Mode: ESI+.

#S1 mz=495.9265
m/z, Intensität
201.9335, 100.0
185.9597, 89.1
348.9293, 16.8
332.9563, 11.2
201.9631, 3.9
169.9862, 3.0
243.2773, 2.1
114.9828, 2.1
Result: Reads as inorganic or metal-containing ion. It comes off at 0.3 min.

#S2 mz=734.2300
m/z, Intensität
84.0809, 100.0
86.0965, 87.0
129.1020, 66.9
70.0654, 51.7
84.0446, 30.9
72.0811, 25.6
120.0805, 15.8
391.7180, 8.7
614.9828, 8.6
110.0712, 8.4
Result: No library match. No confident formula. Small ions: 129.1020 C6H13N2O+, 120.0805 C8H10N+, 110.0712 C5H8N3+, 86.0965 C5H12N+, 84.0809 C5H10N+, 84.0446 C4H6NO+, 72.0811 C4H10N+, 70.0654 C4H8N+. Commonly read as 120.0805 (phenylalanine immonium), 86.0965 (leucine or isoleucine immonium), 84.0809 (lysine or pipecolate immonium), though other structures fit. It comes off at 3.4 min.

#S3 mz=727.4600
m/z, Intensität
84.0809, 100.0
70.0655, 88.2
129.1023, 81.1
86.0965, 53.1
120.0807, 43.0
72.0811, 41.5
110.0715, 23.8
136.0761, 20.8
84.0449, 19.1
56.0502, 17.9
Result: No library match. Candidate ion formulas, none certain: C35H63N6O10+, score 0.08. Small ions: 136.0761 C8H10NO+, 129.1023 C6H13N2O+, 120.0807 C8H10N+, 110.0715 C5H8N3+, 86.0965 C5H12N+, 84.0809 C5H10N+, 84.0449 C4H6NO+, 72.0811 C4H10N+, 70.0655 C4H8N+. Commonly read as 136.0761 (tyrosine immonium), 120.0807 (phenylalanine immonium), 110.0715 (histidine immonium), though other structures fit. It comes off at 4.2 min.

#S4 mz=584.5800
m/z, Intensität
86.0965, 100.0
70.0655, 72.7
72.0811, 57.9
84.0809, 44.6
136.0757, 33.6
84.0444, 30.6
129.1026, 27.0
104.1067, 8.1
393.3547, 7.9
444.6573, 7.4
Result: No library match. No confident formula. Small ions: 136.0757 C8H10NO+, 129.1026 C6H13N2O+, 104.1067 C5H14NO+, 86.0965 C5H12N+, 84.0809 C5H10N+, 84.0444 C4H6NO+, 72.0811 C4H10N+, 70.0655 C4H8N+. Commonly read as 136.0757 (tyrosine immonium), 86.0965 (leucine or isoleucine immonium), 84.0809 (lysine or pipecolate immonium), though other structures fit. It comes off at 4.3 min.

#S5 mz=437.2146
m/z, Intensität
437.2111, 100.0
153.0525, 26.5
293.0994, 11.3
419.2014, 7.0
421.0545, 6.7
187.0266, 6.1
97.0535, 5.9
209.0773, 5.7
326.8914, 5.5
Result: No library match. No confident formula. It comes off at 4.3 min.

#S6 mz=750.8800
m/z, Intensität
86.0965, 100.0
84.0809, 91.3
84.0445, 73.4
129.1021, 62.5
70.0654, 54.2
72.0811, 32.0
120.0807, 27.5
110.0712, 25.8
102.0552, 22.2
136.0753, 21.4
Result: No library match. No confident formula. Small ions: 136.0753 C8H10NO+, 129.1021 C6H13N2O+, 120.0807 C8H10N+, 110.0712 C5H8N3+, 102.0552 C4H8NO2+, 86.0965 C5H12N+, 84.0809 C5H10N+, 84.0445 C4H6NO+, 72.0811 C4H10N+, 70.0654 C4H8N+. Commonly read as 136.0753 (tyrosine immonium), 120.0807 (phenylalanine immonium), 110.0712 (histidine immonium), though other structures fit. It comes off at 4.5 min.

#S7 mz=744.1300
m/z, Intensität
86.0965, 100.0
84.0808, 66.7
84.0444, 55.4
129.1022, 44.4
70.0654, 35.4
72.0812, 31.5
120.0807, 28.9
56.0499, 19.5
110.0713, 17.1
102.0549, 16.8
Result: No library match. No confident formula. Small ions: 129.1022 C6H13N2O+, 120.0807 C8H10N+, 110.0713 C5H8N3+, 102.0549 C4H8NO2+, 86.0965 C5H12N+, 84.0808 C5H10N+, 84.0444 C4H6NO+, 72.0812 C4H10N+, 70.0654 C4H8N+, 56.0499 C3H6N+. Commonly read as 120.0807 (phenylalanine immonium), 110.0713 (histidine immonium), 86.0965 (leucine or isoleucine immonium), though other structures fit. It comes off at 4.5 min.

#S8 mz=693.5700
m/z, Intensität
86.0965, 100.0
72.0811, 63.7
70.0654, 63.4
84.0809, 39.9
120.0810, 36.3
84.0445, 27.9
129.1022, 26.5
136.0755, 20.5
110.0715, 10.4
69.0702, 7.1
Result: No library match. Candidate ion formulas, none certain: C41H78N2O4P+, score 0.13. Small ions: 136.0755 C8H10NO+, 129.1022 C6H13N2O+, 120.0810 C8H10N+, 110.0715 C5H8N3+, 86.0965 C5H12N+, 84.0809 C5H10N+, 84.0445 C4H6NO+, 72.0811 C4H10N+, 70.0654 C4H8N+, 69.0702 C5H9+. Commonly read as 136.0755 (tyrosine immonium), 120.0810 (phenylalanine immonium), 86.0965 (leucine or isoleucine immonium), though other structures fit. It comes off at 4.6 min.

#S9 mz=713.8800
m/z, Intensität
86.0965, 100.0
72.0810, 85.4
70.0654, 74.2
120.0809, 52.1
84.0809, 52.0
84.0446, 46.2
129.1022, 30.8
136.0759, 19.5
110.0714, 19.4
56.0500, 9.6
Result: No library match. No confident formula. Small ions: 136.0759 C8H10NO+, 129.1022 C6H13N2O+, 120.0809 C8H10N+, 110.0714 C5H8N3+, 86.0965 C5H12N+, 84.0809 C5H10N+, 84.0446 C4H6NO+, 72.0810 C4H10N+, 70.0654 C4H8N+, 56.0500 C3H6N+. Commonly read as 136.0759 (tyrosine immonium), 120.0809 (phenylalanine immonium), 110.0714 (histidine immonium), though other structures fit. It comes off at 4.6 min.

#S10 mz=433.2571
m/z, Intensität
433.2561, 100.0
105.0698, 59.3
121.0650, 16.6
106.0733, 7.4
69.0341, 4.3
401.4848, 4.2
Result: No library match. No confident formula. Small ions: 121.0650 C8H9O+, 105.0698 C8H9+. It comes off at 5.1 min.

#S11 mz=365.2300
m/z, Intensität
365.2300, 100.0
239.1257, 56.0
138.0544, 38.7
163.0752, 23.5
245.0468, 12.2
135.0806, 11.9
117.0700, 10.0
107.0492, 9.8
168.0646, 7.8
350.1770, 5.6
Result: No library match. No confident formula. Small ions: 135.0806 C9H11O+, 117.0700 C9H9+, 107.0492 C7H7O+. It comes off at 5.6 min.

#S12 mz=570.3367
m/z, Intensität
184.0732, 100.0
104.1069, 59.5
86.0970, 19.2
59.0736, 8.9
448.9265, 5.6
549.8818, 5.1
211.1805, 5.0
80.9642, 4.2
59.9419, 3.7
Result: Tentatively the lipid LPC 18:1;O3 (C26H52NO10P, [M+H]+). It comes off at 5.9 min.
Fragment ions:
86.0970 C5H12N+
104.1069 C5H14NO+
184.0732 C5H15NO4P+

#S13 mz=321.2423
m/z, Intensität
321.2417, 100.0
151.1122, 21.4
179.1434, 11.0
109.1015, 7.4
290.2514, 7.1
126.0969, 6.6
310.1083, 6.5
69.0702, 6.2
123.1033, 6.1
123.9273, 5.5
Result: Likely formula C20H32O3 ([M+H]+, ion C20H33O3+). It comes off at 6.4 min.
Fragment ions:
69.0702 C5H9+
109.1015 C8H13+
151.1122 C10H15O+
179.1434 C12H19O+
321.2417 precursor

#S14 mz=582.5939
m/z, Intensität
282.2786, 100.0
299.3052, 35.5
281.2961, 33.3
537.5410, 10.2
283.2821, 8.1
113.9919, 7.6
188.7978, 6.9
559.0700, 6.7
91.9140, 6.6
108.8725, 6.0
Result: [M+NH4]+ of C36H72N2O2; a weak lead is N-[2-(hexadecanoylamino)ethyl]octadecanamide, CCCCCCCCCCCCCCCCCC(=O)NCCNC(=O)CCCCCCCCCCCCCCC or something close to it. It comes off at 11.2 min.
Fragment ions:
281.2961 C18H37N2+
282.2786 C18H36NO+
299.3052 C18H39N2O+
Ranked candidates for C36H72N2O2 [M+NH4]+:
N-[2-(hexadecanoylamino)ethyl]octadecanamide, CCCCCCCCCCCCCCCCCC(=O)NCCNC(=O)CCCCCCCCCCCCCCC (63%)
something else (37%)

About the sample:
Species: Mus musculus
Acquired on: Q Exactive
Preparation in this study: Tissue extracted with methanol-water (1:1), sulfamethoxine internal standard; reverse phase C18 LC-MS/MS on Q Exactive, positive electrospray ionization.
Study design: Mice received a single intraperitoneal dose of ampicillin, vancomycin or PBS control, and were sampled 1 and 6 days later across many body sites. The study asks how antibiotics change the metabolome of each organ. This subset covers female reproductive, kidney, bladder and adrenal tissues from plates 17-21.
Sample metadata: method: C18 reverse phase, positive ESI, Q Exactive; material: uterus; sex: female; extract: methanol-water (1:1)
Dataset: ABX 3D Mouse Plates 17-21
